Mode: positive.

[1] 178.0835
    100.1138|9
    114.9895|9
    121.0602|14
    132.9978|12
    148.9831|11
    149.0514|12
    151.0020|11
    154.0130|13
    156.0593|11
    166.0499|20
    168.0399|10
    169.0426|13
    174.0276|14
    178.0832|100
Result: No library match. No confident formula. Retention time: 0.4 min.

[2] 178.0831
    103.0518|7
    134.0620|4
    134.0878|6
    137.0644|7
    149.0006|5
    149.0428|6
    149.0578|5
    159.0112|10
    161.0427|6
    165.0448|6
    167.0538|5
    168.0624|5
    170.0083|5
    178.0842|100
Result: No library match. No confident formula. Mass differences fit C2H5NO2 to 103.0518. Retention time: 0.5 min.

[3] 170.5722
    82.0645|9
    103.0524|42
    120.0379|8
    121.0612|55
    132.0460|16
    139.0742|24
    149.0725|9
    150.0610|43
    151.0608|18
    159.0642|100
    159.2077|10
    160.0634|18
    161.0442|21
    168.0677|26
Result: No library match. No confident formula. Retention time: 0.5 min.

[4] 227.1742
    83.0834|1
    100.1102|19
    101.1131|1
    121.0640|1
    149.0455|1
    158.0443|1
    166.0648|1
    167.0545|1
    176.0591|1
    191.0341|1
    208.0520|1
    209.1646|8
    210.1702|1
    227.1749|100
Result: Composition C12H23N2O2+; not identified further. A better scan would help confirm this. Retention time: 0.5 min.

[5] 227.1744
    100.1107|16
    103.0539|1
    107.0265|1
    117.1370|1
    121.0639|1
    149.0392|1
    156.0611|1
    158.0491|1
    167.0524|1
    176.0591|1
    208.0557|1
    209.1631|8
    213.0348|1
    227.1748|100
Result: C12H23N2O2+; most likely C12H22N2O2 as [M+H]+. No structure assigned. A better scan would help confirm this. Estimated probability 0.81. Retention time: 0.5 min.
Candidates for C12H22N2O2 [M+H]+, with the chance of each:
  1,8-diazacyclotetradecane-2,7-dione, O=C1CCCCC(=O)NCCCCCCN1, p=0.39
  none of these, p=0.61

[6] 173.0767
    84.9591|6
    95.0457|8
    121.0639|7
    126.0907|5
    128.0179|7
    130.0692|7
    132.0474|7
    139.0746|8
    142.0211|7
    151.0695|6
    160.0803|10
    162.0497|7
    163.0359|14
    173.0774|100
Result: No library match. No confident formula. Mass differences fit HNCO to 130.0692, C2H7N to 128.0179. Retention time: 0.6 min.

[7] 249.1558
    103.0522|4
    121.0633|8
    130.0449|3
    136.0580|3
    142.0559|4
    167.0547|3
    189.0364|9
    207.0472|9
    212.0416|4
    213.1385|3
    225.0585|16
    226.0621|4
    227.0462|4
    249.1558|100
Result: Tentative composition C12H22N2NaO2+. Another ion of the same compound would help confirm this. Retention time: 0.6 min.

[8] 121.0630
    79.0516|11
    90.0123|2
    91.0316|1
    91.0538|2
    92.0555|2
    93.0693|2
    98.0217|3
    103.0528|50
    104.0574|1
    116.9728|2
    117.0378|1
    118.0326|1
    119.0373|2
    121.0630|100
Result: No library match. No confident formula. Mass differences fit H2O to 103.0528, C2H2O to 79.0516. By mass alone: 103.0528 C8H7+. Retention time: 0.6 min.

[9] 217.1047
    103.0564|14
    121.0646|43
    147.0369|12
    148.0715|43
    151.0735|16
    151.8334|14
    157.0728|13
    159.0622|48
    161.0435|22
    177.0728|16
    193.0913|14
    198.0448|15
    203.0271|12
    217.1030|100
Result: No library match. No confident formula. By mass alone: 161.0435 C6H9O5+. Retention time: 0.6 min.

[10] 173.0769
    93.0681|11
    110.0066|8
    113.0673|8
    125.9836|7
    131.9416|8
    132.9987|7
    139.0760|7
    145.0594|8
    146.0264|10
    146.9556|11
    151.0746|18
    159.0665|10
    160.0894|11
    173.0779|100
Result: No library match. No confident formula. By mass alone: 145.0594 C5H9N2O3+. Retention time: 0.6 min.

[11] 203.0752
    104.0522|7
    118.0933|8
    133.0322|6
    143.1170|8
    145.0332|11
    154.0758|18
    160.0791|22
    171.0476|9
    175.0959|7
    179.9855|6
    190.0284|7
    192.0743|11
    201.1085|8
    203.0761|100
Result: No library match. No confident formula. Mass differences fit CH4O to 171.0476. Retention time: 0.6 min.

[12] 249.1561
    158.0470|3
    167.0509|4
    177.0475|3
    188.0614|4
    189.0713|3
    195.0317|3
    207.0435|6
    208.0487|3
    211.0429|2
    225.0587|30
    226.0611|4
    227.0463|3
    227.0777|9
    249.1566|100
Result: Tentative composition C12H22N2NaO2+. Another ion of the same compound would help confirm this. Retention time: 0.6 min.

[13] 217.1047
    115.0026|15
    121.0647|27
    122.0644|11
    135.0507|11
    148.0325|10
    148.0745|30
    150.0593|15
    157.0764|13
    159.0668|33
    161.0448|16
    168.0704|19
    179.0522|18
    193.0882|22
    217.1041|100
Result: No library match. No confident formula. Retention time: 0.6 min.

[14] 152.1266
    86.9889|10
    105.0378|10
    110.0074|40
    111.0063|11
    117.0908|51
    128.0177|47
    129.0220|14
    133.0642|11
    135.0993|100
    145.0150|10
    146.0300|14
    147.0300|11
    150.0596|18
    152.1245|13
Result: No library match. No confident formula. Mass differences fit NH3 to 135.0993. Retention time: 0.6 min.

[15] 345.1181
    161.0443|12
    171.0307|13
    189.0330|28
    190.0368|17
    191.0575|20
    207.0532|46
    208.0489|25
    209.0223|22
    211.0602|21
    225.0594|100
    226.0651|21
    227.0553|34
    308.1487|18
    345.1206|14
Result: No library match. Tentative formulas, best first: C16H17N4O5+, score 0.17. Retention time: 0.7 min.

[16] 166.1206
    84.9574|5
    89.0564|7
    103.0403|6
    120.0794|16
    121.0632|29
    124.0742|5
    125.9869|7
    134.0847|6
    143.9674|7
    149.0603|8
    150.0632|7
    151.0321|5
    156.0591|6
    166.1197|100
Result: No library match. No confident formula. Mass differences fit C3H6 to 124.0742, C2H7N to 121.0632, C2H6O to 120.0794. By mass alone: 120.0794 C8H10N+. Retention time: 0.7 min.

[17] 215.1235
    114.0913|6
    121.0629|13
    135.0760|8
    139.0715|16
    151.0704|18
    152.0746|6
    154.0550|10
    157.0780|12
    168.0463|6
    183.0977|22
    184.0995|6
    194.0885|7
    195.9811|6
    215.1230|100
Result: Tentative composition C7H15N6O2+. This spectrum alone may not be enough to confirm it. Retention time: 0.7 min.

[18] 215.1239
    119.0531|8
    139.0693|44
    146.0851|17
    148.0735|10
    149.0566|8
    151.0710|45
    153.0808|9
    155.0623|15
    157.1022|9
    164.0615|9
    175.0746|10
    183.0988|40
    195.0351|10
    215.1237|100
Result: Tentative composition C7H15N6O2+. This spectrum alone may not be enough to confirm it. Retention time: 0.7 min.

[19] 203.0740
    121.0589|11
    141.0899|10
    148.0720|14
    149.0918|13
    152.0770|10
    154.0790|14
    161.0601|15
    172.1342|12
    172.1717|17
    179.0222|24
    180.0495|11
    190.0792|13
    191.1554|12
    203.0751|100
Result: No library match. No confident formula. By mass alone: 141.0899 C8H13O2+. Retention time: 0.7 min.

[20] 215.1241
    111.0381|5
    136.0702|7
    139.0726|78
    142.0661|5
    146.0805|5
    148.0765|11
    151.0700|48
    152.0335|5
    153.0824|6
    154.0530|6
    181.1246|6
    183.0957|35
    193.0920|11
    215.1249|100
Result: Tentative composition C7H15N6O2+. This spectrum alone may not be enough to confirm it. Retention time: 0.9 min.

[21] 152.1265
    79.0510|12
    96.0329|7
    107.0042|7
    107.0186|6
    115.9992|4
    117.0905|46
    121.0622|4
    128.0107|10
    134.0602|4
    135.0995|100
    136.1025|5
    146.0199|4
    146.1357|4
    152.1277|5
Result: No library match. No confident formula. Mass differences fit NH3 to 135.0995. Retention time: 0.9 min.

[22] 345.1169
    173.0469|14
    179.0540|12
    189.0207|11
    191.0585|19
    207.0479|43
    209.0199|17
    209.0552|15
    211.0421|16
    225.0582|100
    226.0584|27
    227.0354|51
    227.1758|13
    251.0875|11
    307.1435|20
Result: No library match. No confident formula. Retention time: 0.9 min.

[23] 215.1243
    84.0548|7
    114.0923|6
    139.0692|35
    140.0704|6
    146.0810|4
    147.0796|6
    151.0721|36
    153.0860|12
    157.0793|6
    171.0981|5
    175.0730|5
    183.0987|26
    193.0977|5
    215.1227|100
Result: Tentative composition C7H15N6O2+. This spectrum alone may not be enough to confirm it. Retention time: 0.9 min.

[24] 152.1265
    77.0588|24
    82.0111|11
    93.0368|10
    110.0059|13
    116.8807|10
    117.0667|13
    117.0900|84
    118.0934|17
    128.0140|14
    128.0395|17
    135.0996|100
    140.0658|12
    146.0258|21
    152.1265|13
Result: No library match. No confident formula. Mass differences fit NH3 to 135.0996, H2O + NH3 to 117.0900. By mass alone: 77.0588 C3H9O2+. Retention time: 0.9 min.

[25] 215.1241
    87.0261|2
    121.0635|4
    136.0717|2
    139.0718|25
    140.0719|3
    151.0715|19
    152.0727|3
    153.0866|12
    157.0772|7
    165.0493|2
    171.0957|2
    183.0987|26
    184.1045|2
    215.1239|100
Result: C7H15N6O2+; most likely C7H14N6O2 as [M+H]+. No structure assigned. This spectrum alone may not be enough to confirm it. Estimated probability 0.70. Retention time: 0.9 min.
Candidates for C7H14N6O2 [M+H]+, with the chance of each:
  2-N,2-N-bis(methoxymethyl)-1,3,5-triazine-2,4,6-triamine, COCN(COC)c1nc(N)nc(N)n1, p=0.30
  2-N,4-N-bis(methoxymethyl)-1,3,5-triazine-2,4,6-triamine, COCNc1nc(N)nc(NCOC)n1, p=0.21
  none of these, p=0.49

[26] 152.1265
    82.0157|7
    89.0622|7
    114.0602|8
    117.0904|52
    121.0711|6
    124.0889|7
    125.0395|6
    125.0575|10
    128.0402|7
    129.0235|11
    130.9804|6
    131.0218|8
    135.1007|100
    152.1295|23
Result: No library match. No confident formula. By mass alone: 135.1007 C6H15O3+. Retention time: 0.9 min.

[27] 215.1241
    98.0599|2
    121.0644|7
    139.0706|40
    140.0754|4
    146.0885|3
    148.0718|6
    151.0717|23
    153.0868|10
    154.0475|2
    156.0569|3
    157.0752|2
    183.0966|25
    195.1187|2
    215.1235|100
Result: Tentative composition C7H15N6O2+. This spectrum alone may not be enough to confirm it. Retention time: 1.0 min.

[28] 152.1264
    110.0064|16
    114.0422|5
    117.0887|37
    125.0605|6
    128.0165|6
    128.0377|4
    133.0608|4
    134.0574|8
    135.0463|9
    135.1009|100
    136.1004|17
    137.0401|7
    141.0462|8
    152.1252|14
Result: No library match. No confident formula. Mass differences fit H2O + NH3 to 117.0887. By mass alone: 135.1009 C6H15O3+. Retention time: 1.0 min.

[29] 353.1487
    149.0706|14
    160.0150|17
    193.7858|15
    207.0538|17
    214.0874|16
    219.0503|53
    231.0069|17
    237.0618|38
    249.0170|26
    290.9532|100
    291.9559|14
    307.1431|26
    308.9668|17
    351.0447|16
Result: Main product ions: 307.1431 C19H19N2O2+, 207.0538 C13H7N2O+, 149.0706 C8H9N2O+. Tentative composition C20H21N2O4+. Some main peaks are unassigned, so the spectrum may be mixed. Retention time: 1.0 min.

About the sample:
Study organism: Sediment community
Mass spectrometer: maXis
Study design: Standards and controls accompanying a study of the metabolome of Belizean sediment. The runs include pure compound standards, a resin blank and sediment extracts made with different solvents.
Method: maXis
Extract: ethyl acetate
Material: sediment extract
Study: Standards and Controls Relating to Belizean Sediment Metabolome Analysis
Tags: Sediment metabolome
